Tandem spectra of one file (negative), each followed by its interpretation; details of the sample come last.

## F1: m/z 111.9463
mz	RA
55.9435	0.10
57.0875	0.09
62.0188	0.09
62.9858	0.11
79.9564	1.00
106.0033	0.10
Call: Likely inorganic or metal-containing ion. (p = 0.65). Elutes at 18.0 min. CE 30.

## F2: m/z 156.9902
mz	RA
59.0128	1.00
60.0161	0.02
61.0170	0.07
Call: Neutral losses: H3PO4 to 59.0128. The spectrum may be mixed. Elutes at 18.0 min. CE 30.

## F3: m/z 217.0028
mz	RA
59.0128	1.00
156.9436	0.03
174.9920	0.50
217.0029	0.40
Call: Formula candidates: C4H11O6P2- (81% of fragment height). Neutral losses: C2H2O to 174.9920. Elutes at 18.0 min. CE 30.

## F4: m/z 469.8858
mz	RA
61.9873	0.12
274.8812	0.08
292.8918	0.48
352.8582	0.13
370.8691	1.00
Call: Likely inorganic or metal-containing ion. (p = 0.80). Elutes at 18.0 min. CE 30.

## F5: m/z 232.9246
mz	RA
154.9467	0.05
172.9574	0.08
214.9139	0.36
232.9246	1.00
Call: Likely inorganic or metal-containing ion. (p = 0.80). Elutes at 18.0 min. CE 30.

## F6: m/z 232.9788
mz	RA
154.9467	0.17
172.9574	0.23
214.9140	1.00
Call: Likely inorganic or metal-containing ion. (p = 0.80) The spectrum may be mixed. Elutes at 18.0 min. CE 30.

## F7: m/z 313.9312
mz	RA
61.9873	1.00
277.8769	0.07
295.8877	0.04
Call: Likely inorganic or metal-containing ion. (p = 0.80). Elutes at 18.0 min. CE 30.

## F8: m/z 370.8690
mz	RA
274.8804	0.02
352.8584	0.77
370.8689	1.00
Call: Likely inorganic or metal-containing ion. (p = 0.80). Elutes at 18.0 min. CE 30.

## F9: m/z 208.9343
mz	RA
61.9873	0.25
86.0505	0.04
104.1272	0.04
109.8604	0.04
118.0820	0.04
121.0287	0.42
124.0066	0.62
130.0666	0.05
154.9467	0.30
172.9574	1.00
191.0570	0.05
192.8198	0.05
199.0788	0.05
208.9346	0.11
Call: Likely metal adduct ion. (p = 0.69). Elutes at 18.0 min. CE 30.

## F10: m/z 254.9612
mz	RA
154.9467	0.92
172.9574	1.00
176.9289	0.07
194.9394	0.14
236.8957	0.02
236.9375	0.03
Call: Likely inorganic or metal-containing ion. (p = 0.80) The spectrum may be mixed. Elutes at 18.0 min. CE 30.

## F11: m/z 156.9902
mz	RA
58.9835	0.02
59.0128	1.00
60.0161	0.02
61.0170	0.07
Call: Neutral losses: H3PO4 to 59.0128. The spectrum may be mixed. Elutes at 18.1 min. CE 30.

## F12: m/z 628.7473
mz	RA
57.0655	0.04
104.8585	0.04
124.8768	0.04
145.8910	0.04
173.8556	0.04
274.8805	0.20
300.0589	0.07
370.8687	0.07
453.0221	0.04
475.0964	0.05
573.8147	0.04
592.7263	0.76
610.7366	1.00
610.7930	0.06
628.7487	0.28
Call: Likely inorganic or metal-containing ion. (p = 0.80). Elutes at 18.1 min. CE 30.

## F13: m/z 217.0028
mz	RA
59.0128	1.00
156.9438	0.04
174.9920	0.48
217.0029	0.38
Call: Formula candidates: C4H11O6P2- (76% of fragment height); C5H5N4O4S- (81% of fragment height). Neutral losses: C2H2O to 174.9920. Elutes at 18.1 min. CE 30.

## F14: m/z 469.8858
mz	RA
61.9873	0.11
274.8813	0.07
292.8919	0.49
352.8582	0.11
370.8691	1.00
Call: Likely inorganic or metal-containing ion. (p = 0.80). Elutes at 18.1 min. CE 30.

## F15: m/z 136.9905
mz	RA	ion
76.9690	0.09	CHO2S- loss of C2H4O2
94.9797	1.00	CH3O3S- loss of C2H2O
105.0022	0.03
111.0250	0.03
121.1130	0.03
134.1150	0.03
Call: Ion formula probably C3H5O4S-. (p = 0.63). Elutes at 18.1 min. CE 30.

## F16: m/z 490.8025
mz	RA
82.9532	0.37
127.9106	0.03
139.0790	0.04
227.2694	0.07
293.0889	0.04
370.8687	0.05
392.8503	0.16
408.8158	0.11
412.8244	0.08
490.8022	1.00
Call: Likely inorganic or metal-containing ion. (p = 0.80). Elutes at 18.1 min. CE 30.

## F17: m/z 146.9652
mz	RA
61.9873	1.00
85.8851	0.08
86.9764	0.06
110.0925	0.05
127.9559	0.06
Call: Likely inorganic or metal-containing ion. (p = 0.65). Elutes at 18.1 min. CE 30.

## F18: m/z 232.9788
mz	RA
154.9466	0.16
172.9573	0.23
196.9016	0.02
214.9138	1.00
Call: Likely inorganic or metal-containing ion. (p = 0.80) The spectrum may be mixed. Elutes at 18.1 min. CE 30.

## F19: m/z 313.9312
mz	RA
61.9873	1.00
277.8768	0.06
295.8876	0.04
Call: Likely inorganic or metal-containing ion. (p = 0.80). Elutes at 18.1 min. CE 30.

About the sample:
Sample origin: Mus musculus
Instrument: Thermo Q Exactive HF-X Orbitrap
Sample metadata: extract: acetonitrile/methanol/water 4/4/2; treatment: fasting 18 h; method: HILIC negative mode; genotype: hepatic Pptc7 knockout; material: Liver
Study: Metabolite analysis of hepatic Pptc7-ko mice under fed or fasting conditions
